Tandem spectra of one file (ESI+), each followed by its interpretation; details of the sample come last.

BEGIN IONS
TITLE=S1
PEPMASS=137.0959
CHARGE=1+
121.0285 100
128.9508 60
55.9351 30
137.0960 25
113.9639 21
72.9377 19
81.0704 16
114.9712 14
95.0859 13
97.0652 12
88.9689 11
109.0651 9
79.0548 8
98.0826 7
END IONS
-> Ion formula C9H13O+; adduct and structure open. Some main peaks are unassigned, so the spectrum may be mixed. RT = 95 s

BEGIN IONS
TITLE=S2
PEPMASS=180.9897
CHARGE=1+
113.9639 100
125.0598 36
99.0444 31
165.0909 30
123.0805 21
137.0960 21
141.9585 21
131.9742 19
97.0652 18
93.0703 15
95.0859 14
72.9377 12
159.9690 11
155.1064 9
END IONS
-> Reads as inorganic or metal-containing ion. This scan alone may not settle the call. (p = 0.78). RT = 104 s

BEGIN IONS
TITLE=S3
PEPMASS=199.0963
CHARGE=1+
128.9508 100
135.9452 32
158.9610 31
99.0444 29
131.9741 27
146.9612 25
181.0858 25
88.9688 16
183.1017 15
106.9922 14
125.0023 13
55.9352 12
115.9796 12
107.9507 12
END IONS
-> Ion formula C10H15O4+; adduct and structure open. This scan alone may not settle the call. Some main peaks are unassigned, so the spectrum may be mixed. RT = 94 s

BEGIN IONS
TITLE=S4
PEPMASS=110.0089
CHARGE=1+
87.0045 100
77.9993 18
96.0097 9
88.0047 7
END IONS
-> Reads as magnesium adduct ion (MgC3H4NO2+). (p = 0.94). RT = 103 s

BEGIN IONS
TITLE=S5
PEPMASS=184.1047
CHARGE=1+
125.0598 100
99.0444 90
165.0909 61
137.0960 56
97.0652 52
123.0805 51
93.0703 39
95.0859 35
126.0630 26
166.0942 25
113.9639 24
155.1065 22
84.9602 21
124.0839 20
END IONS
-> C10H15O3+; most likely C10H14O3 as [M+H]+. No structure assigned. The selected precursor is its M+1 isotope peak. (p = 0.79). RT = 106 s

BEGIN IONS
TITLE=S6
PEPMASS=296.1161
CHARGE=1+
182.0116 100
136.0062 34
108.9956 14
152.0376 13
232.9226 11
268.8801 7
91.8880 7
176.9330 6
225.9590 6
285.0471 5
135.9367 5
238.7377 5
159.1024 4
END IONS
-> C11H22NO6S+; most likely C11H21NO6S as [M+H]+. No structure assigned. (p = 0.86). RT = 115 s.
Structure candidates for C11H21NO6S [M+H]+, most likely first: CCCCCC(=O)CC(NCCS(=O)(=O)O)C(=O)O (in silico) 0.19; other 0.81
Peaks: 108.9956 C2H5O3S+; 136.0062 C3H6NO3S+; 152.0376 C4H10NO3S+; 159.1024 C8H15O3+; 182.0116 C4H8NO5S+

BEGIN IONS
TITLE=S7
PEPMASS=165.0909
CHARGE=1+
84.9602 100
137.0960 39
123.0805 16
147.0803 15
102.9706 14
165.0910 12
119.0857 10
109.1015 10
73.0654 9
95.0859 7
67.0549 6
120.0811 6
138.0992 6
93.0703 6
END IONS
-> Ion formula C10H13O2+; adduct and structure open. Possibly formed in the source. Some main peaks are unassigned, so the spectrum may be mixed. RT = 106 s

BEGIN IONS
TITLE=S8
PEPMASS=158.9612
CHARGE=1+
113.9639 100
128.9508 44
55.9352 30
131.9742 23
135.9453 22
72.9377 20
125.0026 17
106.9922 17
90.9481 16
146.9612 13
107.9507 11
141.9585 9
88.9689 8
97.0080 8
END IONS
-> Reads as inorganic or metal-containing ion. (p = 0.80). RT = 107 s

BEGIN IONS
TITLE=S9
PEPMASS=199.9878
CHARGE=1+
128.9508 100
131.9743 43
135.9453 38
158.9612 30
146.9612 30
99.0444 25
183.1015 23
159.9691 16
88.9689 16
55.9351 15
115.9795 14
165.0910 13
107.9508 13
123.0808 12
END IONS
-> Reads as inorganic or metal-containing ion. (p = 0.80). RT = 112 s

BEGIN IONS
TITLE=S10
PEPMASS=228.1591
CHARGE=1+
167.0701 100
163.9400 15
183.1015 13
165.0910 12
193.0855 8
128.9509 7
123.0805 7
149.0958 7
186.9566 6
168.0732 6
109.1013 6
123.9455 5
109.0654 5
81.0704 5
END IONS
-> C12H22NO3+; most likely C12H18O3 as [M+NH4]+. No structure assigned. Some main peaks are unassigned, so the spectrum may be mixed. RT = 108 s

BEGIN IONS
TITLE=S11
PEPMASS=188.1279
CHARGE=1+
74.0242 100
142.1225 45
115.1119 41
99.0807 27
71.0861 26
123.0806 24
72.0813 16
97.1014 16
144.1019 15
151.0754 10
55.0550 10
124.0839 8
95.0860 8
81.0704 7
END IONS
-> Tentatively 2-amino-4-oxononanoic acid, CCCCCC(=O)CC(N)C(=O)O (C9H17NO3, [M+H]+). (p = 0.69). RT = 109 s.
Structure candidates for C9H17NO3 [M+H]+, most likely first: 2-amino-4-oxononanoic acid, CCCCCC(=O)CC(N)C(=O)O 0.69; other 0.31
Peaks: 55.0550 C4H7+; 71.0861 C5H11+; 72.0813 C4H10N+; 74.0242 C2H4NO2+; 81.0704 C6H9+; 95.0860 C7H11+ (C2H7NO3 lost); 97.1014 C7H13+ (C2H5NO3 lost); 99.0807 C6H11O+ (C3H7NO2 lost); 115.1119 C7H15O+ (C2H3NO2 lost); 123.0806 C8H11O+ (CH7NO2 lost); 142.1225 C8H16NO+ (CH2O2 lost); 144.1019 C7H14NO2+ (C2H4O lost)

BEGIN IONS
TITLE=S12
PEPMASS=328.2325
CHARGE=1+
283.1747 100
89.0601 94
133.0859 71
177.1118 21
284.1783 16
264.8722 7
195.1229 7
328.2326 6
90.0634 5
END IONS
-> Tentatively CCOCCOCCOCCOCCOCCOCCO (C14H30O7, [M+NH4]+). (p = 0.62). RT = 115 s.
Structure candidates for C14H30O7 [M+NH4]+, most likely first: CCOCCOCCOCCOCCOCCOCCO 0.62; other 0.38
Peaks: 89.0601 C4H9O2+; 133.0859 C6H13O3+; 177.1118 C8H17O4+; 195.1229 C8H19O5+; 283.1747 C12H27O7+ (C2H7N lost); 328.2326 C14H34NO7+ (precursor)

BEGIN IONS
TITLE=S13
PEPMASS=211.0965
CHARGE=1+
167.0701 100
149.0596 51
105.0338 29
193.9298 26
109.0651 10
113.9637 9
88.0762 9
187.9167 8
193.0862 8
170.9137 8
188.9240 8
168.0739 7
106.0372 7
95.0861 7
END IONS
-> Tentative composition C11H15O4+. (p = 0.70). RT = 107 s.
Peaks: 95.0861 C7H11+; 105.0338 C7H5O+; 109.0651 C7H9O+; 149.0596 C9H9O2+ (C2H6O2 lost); 167.0701 C9H11O3+ (C2H4O lost); 193.0862 C11H13O3+ (H2O lost)

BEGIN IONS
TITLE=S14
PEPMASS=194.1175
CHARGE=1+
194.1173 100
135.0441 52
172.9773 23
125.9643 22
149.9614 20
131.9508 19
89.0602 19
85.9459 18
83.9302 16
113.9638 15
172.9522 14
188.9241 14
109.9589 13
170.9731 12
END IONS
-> C11H16NO2+; most likely C11H15NO2 as [M+H]+. No structure assigned. Some main peaks are unassigned, so the spectrum may be mixed. RT = 113 s

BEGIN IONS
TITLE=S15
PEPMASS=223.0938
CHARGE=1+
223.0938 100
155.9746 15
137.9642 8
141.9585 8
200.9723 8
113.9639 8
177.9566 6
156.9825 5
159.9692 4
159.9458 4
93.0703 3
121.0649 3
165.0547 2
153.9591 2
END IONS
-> Ion formula C10H16NaO4+; adduct and structure open. This ion alone may not settle the call. RT = 106 s

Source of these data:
Organism or sample type: Homo sapiens
MS platform: Q Exactive
Study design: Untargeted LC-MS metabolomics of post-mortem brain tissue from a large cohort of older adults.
Material: brain tissue
Dataset: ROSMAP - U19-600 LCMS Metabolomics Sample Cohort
